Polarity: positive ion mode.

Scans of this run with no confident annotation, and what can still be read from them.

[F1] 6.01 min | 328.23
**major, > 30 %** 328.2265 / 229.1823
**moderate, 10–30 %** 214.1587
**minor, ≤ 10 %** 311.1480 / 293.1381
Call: Unknown.

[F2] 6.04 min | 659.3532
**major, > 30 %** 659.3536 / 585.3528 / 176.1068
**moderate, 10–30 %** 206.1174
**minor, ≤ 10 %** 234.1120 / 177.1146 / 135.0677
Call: No confident match or formula.

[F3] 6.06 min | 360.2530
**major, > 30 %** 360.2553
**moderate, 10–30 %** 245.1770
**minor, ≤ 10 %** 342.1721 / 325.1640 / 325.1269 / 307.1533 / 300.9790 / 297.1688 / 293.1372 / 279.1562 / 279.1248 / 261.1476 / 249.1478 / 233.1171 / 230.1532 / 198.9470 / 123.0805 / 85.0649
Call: By mass alone: 123.0805 C8H11O+, 85.0649 C5H9O+.

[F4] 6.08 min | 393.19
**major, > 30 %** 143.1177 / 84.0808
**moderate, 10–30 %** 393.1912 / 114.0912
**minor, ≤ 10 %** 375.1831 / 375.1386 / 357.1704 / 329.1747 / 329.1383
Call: By mass alone: 143.1177 C7H15N2O+, 114.0912 C6H12NO+, 84.0808 C5H10N+.

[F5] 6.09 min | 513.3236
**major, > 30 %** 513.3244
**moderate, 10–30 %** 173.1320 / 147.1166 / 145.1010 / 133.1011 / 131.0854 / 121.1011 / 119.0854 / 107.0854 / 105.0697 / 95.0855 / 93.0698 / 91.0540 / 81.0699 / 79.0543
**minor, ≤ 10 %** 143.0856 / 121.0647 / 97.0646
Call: By mass alone: 173.1320 C13H17+, 147.1166 C11H15+, 143.0856 C11H11+, 131.0854 C10H11+, 121.1011 C9H13+, 121.0647 C8H9O+, 119.0854 C9H11+, 107.0854 C8H11+, 105.0697 C8H9+, 97.0646 C6H9O+, 95.0855 C7H11+, 93.0698 C7H9+, 91.0540 C7H7+, 81.0699 C6H9+, 79.0543 C6H7+.

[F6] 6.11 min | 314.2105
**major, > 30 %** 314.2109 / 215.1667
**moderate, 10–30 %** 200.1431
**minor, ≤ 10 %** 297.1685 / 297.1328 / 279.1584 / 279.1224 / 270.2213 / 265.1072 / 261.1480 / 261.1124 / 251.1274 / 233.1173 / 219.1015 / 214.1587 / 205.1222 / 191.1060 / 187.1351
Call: Unknown.

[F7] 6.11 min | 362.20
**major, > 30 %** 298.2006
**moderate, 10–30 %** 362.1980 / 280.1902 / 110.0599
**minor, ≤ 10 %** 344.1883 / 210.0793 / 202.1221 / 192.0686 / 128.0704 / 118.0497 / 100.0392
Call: By mass alone: 118.0497 C4H8NO3+, 110.0599 C6H8NO+, 100.0392 C4H6NO2+.

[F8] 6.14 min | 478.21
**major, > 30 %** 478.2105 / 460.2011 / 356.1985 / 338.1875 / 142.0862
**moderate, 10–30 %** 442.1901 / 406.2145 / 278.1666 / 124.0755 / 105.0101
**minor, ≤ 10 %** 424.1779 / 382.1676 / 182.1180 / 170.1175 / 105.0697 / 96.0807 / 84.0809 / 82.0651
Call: By mass alone: 170.1175 C9H16NO2+, 142.0862 C7H12NO2+, 124.0755 C7H10NO+, 96.0807 C6H10N+, 82.0651 C5H8N+.

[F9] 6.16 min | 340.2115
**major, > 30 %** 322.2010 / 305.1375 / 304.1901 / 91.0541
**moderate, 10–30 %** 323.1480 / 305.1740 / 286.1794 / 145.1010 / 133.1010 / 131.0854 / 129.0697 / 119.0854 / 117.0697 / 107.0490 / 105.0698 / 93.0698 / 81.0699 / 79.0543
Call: By mass alone: 131.0854 C10H11+, 129.0697 C10H9+, 119.0854 C9H11+, 117.0697 C9H9+, 107.0490 C7H7O+, 105.0698 C8H9+, 93.0698 C7H9+, 91.0541 C7H7+, 81.0699 C6H9+, 79.0543 C6H7+.

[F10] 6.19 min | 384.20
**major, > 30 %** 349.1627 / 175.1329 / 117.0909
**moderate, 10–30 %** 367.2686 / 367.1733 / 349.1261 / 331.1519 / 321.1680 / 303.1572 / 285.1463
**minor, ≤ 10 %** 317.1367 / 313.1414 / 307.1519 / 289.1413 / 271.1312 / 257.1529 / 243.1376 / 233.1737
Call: By mass alone: 117.0909 C6H13O2+.

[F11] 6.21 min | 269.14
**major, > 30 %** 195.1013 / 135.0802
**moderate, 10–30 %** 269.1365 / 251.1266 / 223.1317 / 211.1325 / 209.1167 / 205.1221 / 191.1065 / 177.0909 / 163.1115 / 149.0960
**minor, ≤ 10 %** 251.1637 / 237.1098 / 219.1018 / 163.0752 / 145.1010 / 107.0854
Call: By mass alone: 163.1115 C11H15O+, 149.0960 C10H13O+, 135.0802 C9H11O+, 107.0854 C8H11+.

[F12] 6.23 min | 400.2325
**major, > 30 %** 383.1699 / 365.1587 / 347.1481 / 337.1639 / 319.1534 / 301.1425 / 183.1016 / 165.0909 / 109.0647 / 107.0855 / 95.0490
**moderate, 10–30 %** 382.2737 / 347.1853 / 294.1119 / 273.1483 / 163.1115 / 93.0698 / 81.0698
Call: By mass alone: 163.1115 C11H15O+, 109.0647 C7H9O+, 107.0855 C8H11+, 95.0490 C6H7O+, 93.0698 C7H9+, 81.0698 C6H9+.

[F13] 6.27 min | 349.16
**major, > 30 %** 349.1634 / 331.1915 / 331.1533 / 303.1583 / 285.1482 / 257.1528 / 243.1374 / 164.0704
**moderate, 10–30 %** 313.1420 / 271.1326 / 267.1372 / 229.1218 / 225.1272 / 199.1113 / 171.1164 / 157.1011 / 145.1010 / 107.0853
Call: Reads as calcium adduct ion (CaC14H31NO4S+).

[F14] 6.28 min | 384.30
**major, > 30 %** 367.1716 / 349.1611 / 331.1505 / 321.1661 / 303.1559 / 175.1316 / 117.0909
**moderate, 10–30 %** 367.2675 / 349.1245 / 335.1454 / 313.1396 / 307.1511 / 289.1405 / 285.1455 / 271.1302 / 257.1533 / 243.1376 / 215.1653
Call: By mass alone: 117.0909 C6H13O2+.

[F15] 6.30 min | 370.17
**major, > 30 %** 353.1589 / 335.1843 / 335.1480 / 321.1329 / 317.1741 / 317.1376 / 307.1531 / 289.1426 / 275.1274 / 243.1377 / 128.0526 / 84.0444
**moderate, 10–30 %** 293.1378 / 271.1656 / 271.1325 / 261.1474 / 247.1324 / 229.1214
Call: By mass alone: 84.0444 C4H6NO+.

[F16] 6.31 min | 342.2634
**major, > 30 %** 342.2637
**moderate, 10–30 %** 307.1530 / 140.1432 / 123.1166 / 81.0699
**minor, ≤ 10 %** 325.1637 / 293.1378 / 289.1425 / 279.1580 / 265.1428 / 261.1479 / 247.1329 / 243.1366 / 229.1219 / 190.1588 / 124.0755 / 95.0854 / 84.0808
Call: By mass alone: 140.1432 C9H18N+, 124.0755 C7H10NO+, 123.1166 C9H15+, 95.0854 C7H11+, 84.0808 C5H10N+, 81.0699 C6H9+.

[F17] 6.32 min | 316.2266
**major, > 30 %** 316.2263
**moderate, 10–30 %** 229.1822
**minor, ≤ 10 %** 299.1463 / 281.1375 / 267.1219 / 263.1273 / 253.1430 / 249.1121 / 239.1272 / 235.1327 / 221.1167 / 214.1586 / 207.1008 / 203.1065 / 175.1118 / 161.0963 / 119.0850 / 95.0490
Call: By mass alone: 119.0850 C9H11+, 95.0490 C6H7O+.

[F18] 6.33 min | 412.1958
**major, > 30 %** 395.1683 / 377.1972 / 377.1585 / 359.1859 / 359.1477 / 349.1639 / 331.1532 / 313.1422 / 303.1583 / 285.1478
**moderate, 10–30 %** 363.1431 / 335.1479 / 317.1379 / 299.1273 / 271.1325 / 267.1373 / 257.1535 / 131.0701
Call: By mass alone: 131.0701 C6H11O3+.

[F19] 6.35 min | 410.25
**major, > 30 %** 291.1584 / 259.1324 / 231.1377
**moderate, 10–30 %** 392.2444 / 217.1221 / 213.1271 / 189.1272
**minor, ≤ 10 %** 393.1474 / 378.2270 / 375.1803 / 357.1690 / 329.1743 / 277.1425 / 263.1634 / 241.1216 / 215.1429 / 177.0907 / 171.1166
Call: By mass alone: 171.1166 C13H15+.

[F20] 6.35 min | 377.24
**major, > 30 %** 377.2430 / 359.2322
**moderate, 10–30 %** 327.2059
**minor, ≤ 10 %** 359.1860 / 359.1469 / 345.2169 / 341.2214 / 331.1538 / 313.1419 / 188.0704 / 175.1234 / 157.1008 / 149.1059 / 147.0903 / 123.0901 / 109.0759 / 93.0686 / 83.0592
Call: By mass alone: 157.1008 C12H13+, 109.0759 C6H9N2+.

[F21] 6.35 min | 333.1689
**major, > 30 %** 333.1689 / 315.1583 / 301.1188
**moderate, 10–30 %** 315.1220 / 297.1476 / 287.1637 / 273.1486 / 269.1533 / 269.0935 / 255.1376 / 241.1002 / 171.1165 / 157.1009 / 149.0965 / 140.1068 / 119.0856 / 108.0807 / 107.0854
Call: By mass alone: 171.1165 C13H15+, 157.1009 C12H13+, 149.0965 C10H13O+, 140.1068 C8H14NO+, 119.0856 C9H11+, 108.0807 C7H10N+, 107.0854 C8H11+.

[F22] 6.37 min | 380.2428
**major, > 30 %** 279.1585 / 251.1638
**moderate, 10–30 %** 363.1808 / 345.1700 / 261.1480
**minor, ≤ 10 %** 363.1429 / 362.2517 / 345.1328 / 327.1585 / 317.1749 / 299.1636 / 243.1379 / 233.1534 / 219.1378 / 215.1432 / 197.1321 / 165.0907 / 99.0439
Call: Unassigned.

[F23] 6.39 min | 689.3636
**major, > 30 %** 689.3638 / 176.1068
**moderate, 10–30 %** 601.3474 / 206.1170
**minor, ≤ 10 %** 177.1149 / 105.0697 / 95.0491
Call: No annotation.

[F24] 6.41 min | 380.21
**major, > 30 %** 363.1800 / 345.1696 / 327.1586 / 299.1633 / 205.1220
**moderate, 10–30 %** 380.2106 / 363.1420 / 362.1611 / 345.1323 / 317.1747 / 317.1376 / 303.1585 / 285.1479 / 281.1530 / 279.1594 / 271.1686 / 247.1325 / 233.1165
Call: Unknown.

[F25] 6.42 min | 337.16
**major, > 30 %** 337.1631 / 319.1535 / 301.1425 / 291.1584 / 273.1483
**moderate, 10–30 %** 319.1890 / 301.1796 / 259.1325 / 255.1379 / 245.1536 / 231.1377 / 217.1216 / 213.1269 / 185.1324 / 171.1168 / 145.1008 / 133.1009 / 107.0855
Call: Reads as calcium adduct ion (CaC13H31NO4S+).
